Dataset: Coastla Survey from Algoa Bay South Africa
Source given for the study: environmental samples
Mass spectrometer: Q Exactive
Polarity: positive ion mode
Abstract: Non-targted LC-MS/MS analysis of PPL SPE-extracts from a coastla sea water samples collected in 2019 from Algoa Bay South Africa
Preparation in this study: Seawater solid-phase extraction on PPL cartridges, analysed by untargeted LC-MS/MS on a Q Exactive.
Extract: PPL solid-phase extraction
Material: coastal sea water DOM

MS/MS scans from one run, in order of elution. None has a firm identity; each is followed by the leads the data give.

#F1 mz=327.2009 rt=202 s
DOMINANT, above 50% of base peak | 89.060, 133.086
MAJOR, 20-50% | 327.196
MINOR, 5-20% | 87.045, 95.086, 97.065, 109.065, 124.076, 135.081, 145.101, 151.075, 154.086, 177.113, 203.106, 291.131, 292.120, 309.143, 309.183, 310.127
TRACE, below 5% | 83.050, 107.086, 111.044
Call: [M+H]+ of C14H30O8, probably heptaethylene glycol, OCCOCCOCCOCCOCCOCCOCCO. Likely class: Organooxygen compounds.
Annotated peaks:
m/z 177.113 C8H17O4+ from *CCOCCOCCOCCO
m/z 151.075 C9H11O2+ (C5H20O6 lost)
m/z 145.101 C11H13+ (C3H18O8 lost)
m/z 135.081 C9H11O+ (C5H20O7 lost)
m/z 111.044 C6H7O2+
m/z 109.065 C7H9O+
m/z 107.086 C8H11+
m/z 97.065 C6H9O+
m/z 95.086 C7H11+
m/z 89.060 C4H9O2+ from *CCOCCO
m/z 87.045 C4H7O2+
m/z 83.050 C5H7O+
Possible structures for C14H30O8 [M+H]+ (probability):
heptaethylene glycol, OCCOCCOCCOCCOCCOCCOCCO (88%)
not listed (12%)

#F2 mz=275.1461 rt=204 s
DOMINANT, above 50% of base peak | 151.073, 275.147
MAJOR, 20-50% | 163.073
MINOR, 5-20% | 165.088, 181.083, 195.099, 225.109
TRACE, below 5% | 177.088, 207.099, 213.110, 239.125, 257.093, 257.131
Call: [M+Na]+ of C11H24O6; a weak lead is 2,5,8,11,14-Pentaoxahexadecan-16-ol, COCCOCCOCCOCCOCCO or something close to it. Likely class: Organooxygen compounds. This ion alone may not settle the call.
Annotated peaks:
m/z 275.147 C11H24NaO6+ (precursor)
m/z 213.110 C9H18NaO4+ (C2H6O2 lost)

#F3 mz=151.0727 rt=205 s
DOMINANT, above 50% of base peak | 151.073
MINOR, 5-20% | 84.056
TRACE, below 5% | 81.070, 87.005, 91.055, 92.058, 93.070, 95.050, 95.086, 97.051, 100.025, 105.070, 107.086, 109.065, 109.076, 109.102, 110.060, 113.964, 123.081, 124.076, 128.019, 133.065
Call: Tentative composition C5H7N6+. Possibly formed in the source.

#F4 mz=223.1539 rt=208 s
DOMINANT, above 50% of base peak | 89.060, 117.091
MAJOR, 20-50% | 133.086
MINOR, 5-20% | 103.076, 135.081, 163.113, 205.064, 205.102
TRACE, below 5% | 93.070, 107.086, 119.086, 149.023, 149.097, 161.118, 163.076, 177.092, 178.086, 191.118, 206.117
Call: Tentatively 3,6,9,12-Tetraoxatetradecan-1-ol, CCOCCOCCOCCOCCO (C10H22O5, [M+H]+). Likely class: Organooxygen compounds.
Annotated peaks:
m/z 135.081 C9H11O+ (CH12O4 lost)
m/z 117.091 C6H13O2+ (C4H10O3 lost)
m/z 107.086 C8H11+ (C2H12O5 lost)
m/z 103.076 C5H11O2+ (C5H12O3 lost)
m/z 89.060 C4H9O2+ (C6H14O3 lost)
Possible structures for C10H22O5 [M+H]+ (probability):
3,6,9,12-Tetraoxatetradecan-1-ol, CCOCCOCCOCCOCCO (57%)
not listed (43%)

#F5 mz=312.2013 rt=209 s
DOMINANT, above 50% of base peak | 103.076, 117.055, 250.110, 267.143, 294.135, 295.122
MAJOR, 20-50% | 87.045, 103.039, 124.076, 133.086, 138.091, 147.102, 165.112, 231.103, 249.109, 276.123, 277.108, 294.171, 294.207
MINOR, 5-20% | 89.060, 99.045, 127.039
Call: Tentative composition C13H30NO7+.

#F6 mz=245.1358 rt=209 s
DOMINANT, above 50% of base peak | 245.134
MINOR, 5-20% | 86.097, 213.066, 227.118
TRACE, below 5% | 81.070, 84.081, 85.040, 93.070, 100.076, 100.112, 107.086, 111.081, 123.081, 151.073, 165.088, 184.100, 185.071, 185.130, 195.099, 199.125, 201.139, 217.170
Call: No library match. Formula: undetermined. Low-mass fragments fit 107.086 C8H11+, 100.112 C6H14N+, 93.070 C7H9+, 85.040 C3H5N2O+, 81.070 C6H9+.

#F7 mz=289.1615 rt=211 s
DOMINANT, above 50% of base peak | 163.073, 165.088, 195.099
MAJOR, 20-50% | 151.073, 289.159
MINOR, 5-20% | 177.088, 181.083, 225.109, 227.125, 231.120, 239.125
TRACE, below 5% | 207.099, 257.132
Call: Tentative composition C10H21N6O4+.

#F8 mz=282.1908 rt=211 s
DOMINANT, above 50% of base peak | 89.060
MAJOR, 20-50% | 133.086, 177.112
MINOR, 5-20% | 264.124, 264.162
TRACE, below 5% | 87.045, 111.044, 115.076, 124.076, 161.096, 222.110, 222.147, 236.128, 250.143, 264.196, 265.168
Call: Likely formula C12H24O6 ([M+NH4]+, ion C12H28NO6+).
Annotated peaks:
m/z 177.112 C8H17O4+ (C4H11NO2 lost)
m/z 115.076 C6H11O2+ (C6H17NO4 lost)
m/z 89.060 C4H9O2+ (C8H19NO4 lost)
m/z 87.045 C4H7O2+ (C8H21NO4 lost)
Possible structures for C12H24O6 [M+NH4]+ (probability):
18-Crown-6, C1COCCOCCOCCOCCOCCO1 (12%)
not listed (88%)

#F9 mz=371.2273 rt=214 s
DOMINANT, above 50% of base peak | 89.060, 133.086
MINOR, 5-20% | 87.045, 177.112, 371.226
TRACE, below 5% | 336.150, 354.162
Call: [M+H]+ of C16H34O9, probably Octaethylene glycol, OCCOCCOCCOCCOCCOCCOCCOCCO. Likely class: Organooxygen compounds.
Annotated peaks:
m/z 371.226 C16H35O9+ (precursor)
m/z 177.112 C8H17O4+ from *CCOCCOCCOCCO
m/z 89.060 C4H9O2+ from *CCOCCO
m/z 87.045 C4H7O2+
Possible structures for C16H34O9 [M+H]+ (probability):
Octaethylene glycol, OCCOCCOCCOCCOCCOCCOCCOCCO (89%)
not listed (11%)

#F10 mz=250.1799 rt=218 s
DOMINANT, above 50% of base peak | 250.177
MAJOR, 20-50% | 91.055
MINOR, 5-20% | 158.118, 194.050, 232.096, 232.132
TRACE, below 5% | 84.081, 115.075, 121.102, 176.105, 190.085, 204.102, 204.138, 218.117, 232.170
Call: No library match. Formula: undetermined. Low-mass fragments fit 158.118 C8H16NO2+, 91.055 C7H7+.

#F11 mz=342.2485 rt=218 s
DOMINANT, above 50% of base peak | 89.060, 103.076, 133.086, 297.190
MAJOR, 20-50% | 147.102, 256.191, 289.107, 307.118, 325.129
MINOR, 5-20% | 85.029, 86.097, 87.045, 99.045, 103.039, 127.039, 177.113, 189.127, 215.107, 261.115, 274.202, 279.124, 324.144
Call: Probably not a sample metabolite as such: magnesium adduct ion, MgC17H36NO4+.

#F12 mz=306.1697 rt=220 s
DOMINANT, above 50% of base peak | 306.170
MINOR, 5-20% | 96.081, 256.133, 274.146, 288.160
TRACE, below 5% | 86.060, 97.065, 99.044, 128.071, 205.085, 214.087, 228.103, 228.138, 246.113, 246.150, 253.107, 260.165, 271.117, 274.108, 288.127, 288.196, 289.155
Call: Likely formula C17H23NO4 ([M+H]+, ion C17H24NO4+).
Annotated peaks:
m/z 306.170 C17H24NO4+ (precursor)
m/z 288.160 C17H22NO3+ (H2O lost)
m/z 260.165 C16H22NO2+ (CH2O2 lost)
m/z 256.133 C16H18NO2+ (CH6O2 lost)
m/z 246.113 C14H16NO3+ (C3H8O lost)
m/z 228.138 C15H18NO+ (C2H6O3 lost)
m/z 228.103 C14H14NO2+ (C3H10O2 lost)
m/z 205.085 C12H13O3+ (C5H11NO lost)
m/z 128.071 C6H10NO2+ (C11H14O2 lost)
m/z 99.044 C5H7O2+
m/z 97.065 C6H9O+
m/z 96.081 C6H10N+
m/z 86.060 C4H8NO+

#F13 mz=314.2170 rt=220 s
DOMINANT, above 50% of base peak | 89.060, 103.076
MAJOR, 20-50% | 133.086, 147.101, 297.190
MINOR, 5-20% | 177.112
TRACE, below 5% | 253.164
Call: [M+NH4]+ of C13H28O7, probably hexaethylene glycol monomethyl ether, COCCOCCOCCOCCOCCOCCO. Likely class: Organooxygen compounds.
Annotated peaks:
m/z 297.190 C13H29O7+ (NH3 lost)
m/z 147.101 C7H15O3+ from *CCOCCOCCOC
m/z 103.076 C5H11O2+ from *CCOCCOC
m/z 89.060 C4H9O2+
Possible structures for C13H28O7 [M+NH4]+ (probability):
hexaethylene glycol monomethyl ether, COCCOCCOCCOCCOCCOCCO (80%)
not listed (20%)

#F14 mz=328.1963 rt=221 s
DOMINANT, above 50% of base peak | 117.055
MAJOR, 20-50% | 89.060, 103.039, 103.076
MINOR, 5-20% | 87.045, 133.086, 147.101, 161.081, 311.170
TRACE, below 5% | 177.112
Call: [M+NH4]+ of C13H26O8, probably COC(=O)COCCOCCOCCOCCOCCO. Likely class: Carboxylic acids and derivatives.
Annotated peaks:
m/z 311.170 C13H27O8+ (NH3 lost)
m/z 177.112 C8H17O4+ from *CCOCCOCCOCCO
m/z 161.081 C7H13O4+ (C6H17NO4 lost)
m/z 147.101 C7H15O3+ (C6H15NO5 lost)
m/z 117.055 C5H9O3+
m/z 103.076 C5H11O2+
m/z 103.039 C4H7O3+
m/z 89.060 C4H9O2+ from *CCOCCO
m/z 87.045 C4H7O2+
Possible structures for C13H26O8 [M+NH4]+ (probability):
COC(=O)COCCOCCOCCOCCOCCO (71%)
not listed (29%)

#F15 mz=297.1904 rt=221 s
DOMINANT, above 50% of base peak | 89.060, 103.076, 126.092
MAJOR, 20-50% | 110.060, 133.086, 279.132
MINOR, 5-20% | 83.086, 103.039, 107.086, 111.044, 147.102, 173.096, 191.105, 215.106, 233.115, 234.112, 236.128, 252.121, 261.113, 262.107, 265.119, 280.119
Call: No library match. Formula: undetermined. Low-mass fragments fit 147.102 C7H15O3+, 126.092 C7H12NO+, 111.044 C6H7O2+, 110.060 C6H8NO+, 107.086 C8H11+, 103.076 C5H11O2+, 89.060 C4H9O2+.
